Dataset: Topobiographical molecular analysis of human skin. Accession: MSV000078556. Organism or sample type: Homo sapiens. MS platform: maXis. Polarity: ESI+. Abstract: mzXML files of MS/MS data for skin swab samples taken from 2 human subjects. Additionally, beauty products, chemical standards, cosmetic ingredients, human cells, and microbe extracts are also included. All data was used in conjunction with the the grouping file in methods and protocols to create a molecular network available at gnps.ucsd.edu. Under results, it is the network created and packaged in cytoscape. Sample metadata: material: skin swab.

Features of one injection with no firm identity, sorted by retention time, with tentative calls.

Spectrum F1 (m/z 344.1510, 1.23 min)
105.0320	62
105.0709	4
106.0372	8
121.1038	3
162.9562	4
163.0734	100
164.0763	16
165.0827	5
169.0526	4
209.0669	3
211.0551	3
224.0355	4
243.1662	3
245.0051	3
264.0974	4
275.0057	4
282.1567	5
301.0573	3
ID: Best ion formula, uncertain: C19H22NO5+. A better scan would help confirm this.
Annotated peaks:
105.0320 C7H5O+
163.0734 C10H11O2+

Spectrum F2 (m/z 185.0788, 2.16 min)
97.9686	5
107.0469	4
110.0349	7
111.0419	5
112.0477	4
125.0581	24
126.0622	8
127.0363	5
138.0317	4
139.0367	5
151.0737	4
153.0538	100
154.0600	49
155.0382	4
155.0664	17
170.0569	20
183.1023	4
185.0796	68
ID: Likely 3,4,5-Trimethoxyphenol, COc1cc(O)cc(OC)c1OC or a close isomer (C9H12O4, [M+H]+).
Candidates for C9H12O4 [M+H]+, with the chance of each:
3,4,5-Trimethoxyphenol, COc1cc(O)cc(OC)c1OC: 0.33
2,4,5-trimethoxyphenol, COc1cc(OC)c(OC)cc1O: 0.15
2,3,5-trimethoxyphenol, COc1cc(O)c(OC)c(OC)c1: 0.04
2,4,6-Trimethoxyphenol, COc1cc(OC)c(O)c(OC)c1: 0.04
not listed: 0.44
Annotated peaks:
111.0419 C6H7O2+
125.0581 C7H9O2+
127.0363 C6H7O3+
139.0367 C7H7O3+
153.0538 C8H9O3+
185.0796 C9H13O4+ precursor

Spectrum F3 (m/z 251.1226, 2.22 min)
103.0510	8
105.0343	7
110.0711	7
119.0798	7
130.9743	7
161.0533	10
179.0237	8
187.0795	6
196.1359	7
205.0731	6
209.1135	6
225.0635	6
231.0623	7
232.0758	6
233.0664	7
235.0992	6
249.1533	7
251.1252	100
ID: Best ion formula, uncertain: C12H20NaO4+. A better scan would help confirm this.

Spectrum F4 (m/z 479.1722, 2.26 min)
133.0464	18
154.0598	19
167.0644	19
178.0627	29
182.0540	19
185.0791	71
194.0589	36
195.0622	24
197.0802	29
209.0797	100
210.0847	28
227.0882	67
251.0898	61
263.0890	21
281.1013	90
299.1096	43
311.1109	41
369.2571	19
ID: Likely Kelampayoside A, COc1cc(OC2OC(COC3OCC(O)(CO)C3O)C(O)C(O)C2O)cc(OC)c1OC or a close isomer (C20H30O13, [M+H]+). Class: Organooxygen compounds.
Candidates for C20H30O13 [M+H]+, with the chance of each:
Kelampayoside A, COc1cc(OC2OC(COC3OCC(O)(CO)C3O)C(O)C(O)C2O)cc(OC)c1OC: 0.23
COc1cc(OC2OC(COC3OCC(O)C(O)C3O)C(O)C(O)C2O)cc(OC)c1OC: 0.03
not listed: 0.74
Annotated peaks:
185.0791 C9H13O4+
195.0622 C10H11O4+
197.0802 C10H13O4+
209.0797 C11H13O4+
227.0882 C11H15O5+
251.0898 C13H15O5+
263.0890 C14H15O5+
281.1013 C14H17O6+
299.1096 C14H19O7+
311.1109 C15H19O7+

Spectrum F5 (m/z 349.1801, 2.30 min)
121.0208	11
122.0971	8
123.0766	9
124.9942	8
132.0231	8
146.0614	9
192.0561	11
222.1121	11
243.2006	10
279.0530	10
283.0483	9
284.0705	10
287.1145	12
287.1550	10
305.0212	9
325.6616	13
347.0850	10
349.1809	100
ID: Best ion formula, uncertain: C14H30NaO8+. This ion alone may not settle the call.

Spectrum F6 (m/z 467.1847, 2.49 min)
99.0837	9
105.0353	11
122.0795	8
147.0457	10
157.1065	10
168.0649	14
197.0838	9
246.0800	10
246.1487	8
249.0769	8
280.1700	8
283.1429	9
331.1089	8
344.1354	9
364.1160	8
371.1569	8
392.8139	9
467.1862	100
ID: Best ion formula, uncertain: C21H32NaO10+. This ion alone may not settle the call.

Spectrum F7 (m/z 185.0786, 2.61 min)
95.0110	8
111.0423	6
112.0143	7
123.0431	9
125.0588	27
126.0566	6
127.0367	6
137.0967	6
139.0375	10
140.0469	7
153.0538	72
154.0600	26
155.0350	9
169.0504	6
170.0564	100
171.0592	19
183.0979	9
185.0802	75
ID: Best ion formula, uncertain: C9H13O4+. A better scan would help confirm this.
Candidates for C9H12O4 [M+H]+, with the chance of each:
3,4,5-Trimethoxyphenol, COc1cc(O)cc(OC)c1OC: 0.12
ubiquinol-0, COc1c(O)cc(C)c(O)c1OC: 0.05
not listed: 0.83
Annotated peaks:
95.0110 C5H3O2+
111.0423 C6H7O2+
123.0431 C7H7O2+
125.0588 C7H9O2+
127.0367 C6H7O3+
139.0375 C7H7O3+
153.0538 C8H9O3+
169.0504 C8H9O4+
185.0802 C9H13O4+ precursor

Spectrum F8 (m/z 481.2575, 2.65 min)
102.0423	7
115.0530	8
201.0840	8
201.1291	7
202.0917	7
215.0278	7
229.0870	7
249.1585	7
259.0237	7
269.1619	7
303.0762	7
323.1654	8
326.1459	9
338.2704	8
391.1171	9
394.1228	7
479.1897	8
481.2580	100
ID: Best ion formula, uncertain: C20H42NaO11+. This ion alone may not settle the call.

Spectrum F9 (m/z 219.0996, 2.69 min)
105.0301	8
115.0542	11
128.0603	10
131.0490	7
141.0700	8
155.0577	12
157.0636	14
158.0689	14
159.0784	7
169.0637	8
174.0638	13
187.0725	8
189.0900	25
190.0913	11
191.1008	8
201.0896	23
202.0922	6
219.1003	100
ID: Best ion formula, uncertain: C13H15O3+. A better scan would help confirm this.
Annotated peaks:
115.0542 C9H7+
131.0490 C9H7O+
141.0700 C11H9+
157.0636 C11H9O+
159.0784 C11H11O+
169.0637 C12H9O+
187.0725 C12H11O2+
189.0900 C12H13O2+
201.0896 C13H13O2+
219.1003 C13H15O3+ precursor

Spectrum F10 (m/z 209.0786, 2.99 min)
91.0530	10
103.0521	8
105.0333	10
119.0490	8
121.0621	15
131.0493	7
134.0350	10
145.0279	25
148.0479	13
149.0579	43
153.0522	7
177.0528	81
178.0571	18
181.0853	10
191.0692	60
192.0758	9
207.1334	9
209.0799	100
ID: C11H13O4+; most likely C11H12O4 as [M+H]+. No structure assigned. A better scan would help confirm this.
Candidates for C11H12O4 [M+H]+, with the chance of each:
Sinapaldehyde, COc1cc(C=CC=O)cc(OC)c1O: 0.25
Methyl ferulate, COC(=O)C=Cc1ccc(O)c(OC)c1: 0.03
not listed: 0.72
Annotated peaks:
91.0530 C7H7+
103.0521 C8H7+
105.0333 C7H5O+
119.0490 C8H7O+
131.0493 C9H7O+
145.0279 C9H5O2+
149.0579 C9H9O2+
153.0522 C8H9O3+
177.0528 C10H9O3+
181.0853 C10H13O3+
191.0692 C11H11O3+
209.0799 C11H13O4+ precursor

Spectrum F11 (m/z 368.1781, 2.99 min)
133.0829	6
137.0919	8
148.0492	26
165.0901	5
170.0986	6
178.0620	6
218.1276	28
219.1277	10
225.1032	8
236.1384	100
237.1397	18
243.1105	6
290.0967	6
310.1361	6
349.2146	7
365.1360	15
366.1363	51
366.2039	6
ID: C17H26N3O6+; most likely C17H25N3O6 as [M+H]+. No structure assigned. A better scan would help confirm this.
Candidates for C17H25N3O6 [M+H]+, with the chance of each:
CCCCCC(O)c1cnc2ccn(C3OC(CO)C(O)C3O)c(=O)n12 (in silico): 0.12
not listed: 0.88
Annotated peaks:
137.0919 C4H13N2O3+
148.0492 C7H6N3O+
165.0901 C10H13O2+
218.1276 C12H16N3O+
225.1032 C14H13N2O+
236.1384 C12H18N3O2+
243.1105 C14H15N2O2+
310.1361 C14H20N3O5+

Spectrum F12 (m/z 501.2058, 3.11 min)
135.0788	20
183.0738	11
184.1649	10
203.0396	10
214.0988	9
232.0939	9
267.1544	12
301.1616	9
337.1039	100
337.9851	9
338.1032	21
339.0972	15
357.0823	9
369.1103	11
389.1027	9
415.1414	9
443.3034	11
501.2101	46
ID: Best ion formula, uncertain: C25H34NaO9+. This ion alone may not settle the call.
Annotated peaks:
203.0396 C4H11O9+
337.1039 C18H18NaO5+
501.2101 C25H34NaO9+ precursor

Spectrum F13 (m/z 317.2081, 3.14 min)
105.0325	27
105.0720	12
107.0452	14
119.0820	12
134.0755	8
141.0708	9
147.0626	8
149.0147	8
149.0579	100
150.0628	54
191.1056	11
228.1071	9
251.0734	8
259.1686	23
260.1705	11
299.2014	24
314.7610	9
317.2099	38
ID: Best ion formula, uncertain: C20H29O3+. A better scan would help confirm this.
Candidates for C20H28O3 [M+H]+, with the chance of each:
CC(C)c1cc(C=O)c(C2(C)CCCC(C)(C)C2C=O)cc1O: 0.24
not listed: 0.76
Annotated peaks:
105.0325 C7H5O+
141.0708 C11H9+
149.0579 C9H9O2+
191.1056 C12H15O2+
259.1686 C17H23O2+
299.2014 C20H27O2+
317.2099 C20H29O3+ precursor

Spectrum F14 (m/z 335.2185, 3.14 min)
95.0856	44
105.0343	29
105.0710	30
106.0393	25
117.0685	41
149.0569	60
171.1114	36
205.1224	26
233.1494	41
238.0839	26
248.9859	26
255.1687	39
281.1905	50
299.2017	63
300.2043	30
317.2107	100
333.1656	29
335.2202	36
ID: Best ion formula, uncertain: C20H31O4+.

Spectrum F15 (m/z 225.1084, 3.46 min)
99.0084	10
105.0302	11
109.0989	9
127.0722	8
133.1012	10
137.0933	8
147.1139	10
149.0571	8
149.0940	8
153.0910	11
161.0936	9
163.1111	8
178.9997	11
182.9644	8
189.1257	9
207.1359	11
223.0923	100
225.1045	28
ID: Best ion formula, uncertain: C10H18NaO4+. This ion alone may not settle the call.

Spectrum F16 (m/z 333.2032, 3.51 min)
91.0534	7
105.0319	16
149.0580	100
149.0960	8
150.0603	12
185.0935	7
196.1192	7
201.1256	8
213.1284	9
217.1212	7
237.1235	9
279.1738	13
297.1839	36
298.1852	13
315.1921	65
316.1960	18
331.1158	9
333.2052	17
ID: Best ion formula, uncertain: C20H29O4+.
Annotated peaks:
91.0534 C7H7+
105.0319 C7H5O+
149.0580 C9H9O2+
149.0960 C10H13O+
185.0935 C13H13O+
201.1256 C14H17O+
213.1284 C15H17O+
217.1212 C14H17O2+
237.1235 C17H17O+
279.1738 C20H23O+
297.1839 C20H25O2+
315.1921 C20H27O3+
333.2052 C20H29O4+ precursor

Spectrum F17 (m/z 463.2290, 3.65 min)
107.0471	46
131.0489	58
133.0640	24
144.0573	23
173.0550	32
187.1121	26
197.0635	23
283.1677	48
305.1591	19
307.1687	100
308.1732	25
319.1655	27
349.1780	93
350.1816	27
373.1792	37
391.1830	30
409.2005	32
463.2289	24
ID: C25H35O8+; most likely C25H34O8 as [M+H]+. No structure assigned.
Candidates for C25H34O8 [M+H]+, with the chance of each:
OCC1OC(OC(CCCCc2ccc(O)cc2)CCc2ccc(O)cc2)C(O)C(O)C1O: 0.10
not listed: 0.90
Annotated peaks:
107.0471 C7H7O+
131.0489 C9H7O+
133.0640 C9H9O+
187.1121 C13H15O+
197.0635 C6H13O7+
283.1677 C19H23O2+
305.1591 C14H25O7+
319.1655 C22H23O2+
349.1780 C23H25O3+
409.2005 C25H29O5+
463.2289 C25H35O8+ precursor

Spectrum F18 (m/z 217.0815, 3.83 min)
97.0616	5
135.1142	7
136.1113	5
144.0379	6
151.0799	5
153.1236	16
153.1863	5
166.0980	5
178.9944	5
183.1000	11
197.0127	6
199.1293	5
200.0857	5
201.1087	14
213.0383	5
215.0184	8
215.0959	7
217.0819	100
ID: Ion formula C11H14NaO3+; adduct and structure open. This ion alone may not settle the call.

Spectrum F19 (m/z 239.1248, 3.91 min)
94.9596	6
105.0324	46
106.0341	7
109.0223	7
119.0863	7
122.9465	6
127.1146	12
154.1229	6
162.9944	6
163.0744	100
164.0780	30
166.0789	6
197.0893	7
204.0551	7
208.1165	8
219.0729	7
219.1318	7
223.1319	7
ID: Best ion formula, uncertain: C13H19O4+. A better scan would help confirm this.
Candidates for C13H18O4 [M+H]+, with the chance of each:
1-(2-hydroxypropoxy)propan-2-yl benzoate, CC(O)COCC(C)OC(=O)c1ccccc1: 0.23
3-(3-hydroxypropoxy)propyl benzoate, O=C(OCCCOCCCO)c1ccccc1: 0.08
2-(2-hydroxypropoxy)propyl benzoate, CC(O)COC(C)COC(=O)c1ccccc1: 0.04
1-(1-hydroxypropan-2-yloxy)propan-2-yl benzoate, CC(CO)OCC(C)OC(=O)c1ccccc1: 0.04
not listed: 0.61
Annotated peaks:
105.0324 C7H5O+
119.0863 C9H11+
163.0744 C10H11O2+

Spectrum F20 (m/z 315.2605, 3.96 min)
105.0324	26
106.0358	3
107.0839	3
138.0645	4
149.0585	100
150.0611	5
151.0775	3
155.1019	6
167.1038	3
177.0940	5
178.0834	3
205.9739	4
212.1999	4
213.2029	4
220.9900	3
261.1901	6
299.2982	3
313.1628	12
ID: Best ion formula, uncertain: C17H35N2O3+. A better scan would help confirm this.
Candidates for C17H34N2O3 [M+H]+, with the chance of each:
2-[3-(decanoylamino)propyl-dimethylazaniumyl]acetate, CCCCCCCCCC(=O)NCCC[N+](C)(C)CC(=O)[O-]: 0.38
not listed: 0.62
Annotated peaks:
105.0324 C7H5O+
149.0585 C9H9O2+

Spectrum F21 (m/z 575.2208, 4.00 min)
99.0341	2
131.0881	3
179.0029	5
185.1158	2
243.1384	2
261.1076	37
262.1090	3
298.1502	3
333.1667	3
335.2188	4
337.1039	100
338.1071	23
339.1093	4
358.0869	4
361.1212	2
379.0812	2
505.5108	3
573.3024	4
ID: Best ion formula, uncertain: C31H36NaO9+.

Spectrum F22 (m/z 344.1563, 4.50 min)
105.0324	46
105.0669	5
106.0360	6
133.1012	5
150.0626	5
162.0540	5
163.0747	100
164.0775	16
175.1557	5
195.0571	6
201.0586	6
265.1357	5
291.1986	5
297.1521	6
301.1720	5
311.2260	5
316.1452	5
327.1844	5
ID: [M+H]+ of C20H22O5; a weak lead is Di(propylene glycol) dibenzoate, CC(COCC(C)OC(=O)c1ccccc1)OC(=O)c1ccccc1 or something close to it. The selected precursor is its M+1 isotope peak.

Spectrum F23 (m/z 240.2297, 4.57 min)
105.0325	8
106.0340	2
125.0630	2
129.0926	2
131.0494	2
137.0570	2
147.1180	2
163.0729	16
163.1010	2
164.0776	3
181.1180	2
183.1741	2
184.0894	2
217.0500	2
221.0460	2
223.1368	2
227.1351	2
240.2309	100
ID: Best ion formula, uncertain: C15H30NO+. Possibly formed in the source.

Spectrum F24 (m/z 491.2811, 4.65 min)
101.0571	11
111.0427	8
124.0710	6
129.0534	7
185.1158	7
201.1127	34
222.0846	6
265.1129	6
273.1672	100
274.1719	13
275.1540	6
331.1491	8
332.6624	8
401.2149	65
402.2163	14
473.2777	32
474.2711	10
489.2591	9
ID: Tentatively O=C(CCCCC(=O)OCCCCOC(=O)CCCCC(=O)OCCCCO)OCCCCO (C24H42O10, [M+H]+). Class: Carboxylic acids and derivatives.
Candidates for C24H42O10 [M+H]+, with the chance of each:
O=C(CCCCC(=O)OCCCCOC(=O)CCCCC(=O)OCCCCO)OCCCCO: 0.59
not listed: 0.41
Annotated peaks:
111.0427 C6H7O2+
129.0534 C6H9O3+
185.1158 C10H17O3+
201.1127 C10H17O4+
273.1672 C14H25O5+
401.2149 C20H33O8+

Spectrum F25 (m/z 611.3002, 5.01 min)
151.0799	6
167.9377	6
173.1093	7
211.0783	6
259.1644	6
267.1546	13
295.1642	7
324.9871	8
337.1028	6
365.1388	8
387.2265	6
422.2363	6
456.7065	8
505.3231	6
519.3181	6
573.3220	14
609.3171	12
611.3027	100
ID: Ion formula C29H48NaO12+; adduct and structure open. This ion alone may not settle the call.
